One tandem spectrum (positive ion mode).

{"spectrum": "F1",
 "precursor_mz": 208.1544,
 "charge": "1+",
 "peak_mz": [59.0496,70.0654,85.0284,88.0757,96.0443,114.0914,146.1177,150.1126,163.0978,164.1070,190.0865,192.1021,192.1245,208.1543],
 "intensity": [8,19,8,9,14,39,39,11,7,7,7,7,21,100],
 "label": ["C3H7O+","C4H8N+","C4H5O2+","C4H10NO+","C5H6NO+","C6H12NO+ (loss of C3H10O3)","C7H16NO2+ (loss of C2H6O2)","C6H16NO3+ (loss of C3H6O)","","","","","","C9H22NO4+ (precursor)"]}
Composition C9H22NO4+; not identified further. A better scan would help confirm this. Estimated probability 0.97. Eluted at 0.3 min.

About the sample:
Organism: Homo sapiens
MS platform: Q Exactive
Clinical group: schizophrenia
Method: positive mode, Q Exactive
Material: stool
Study: Schizophrenia and aging study
Repository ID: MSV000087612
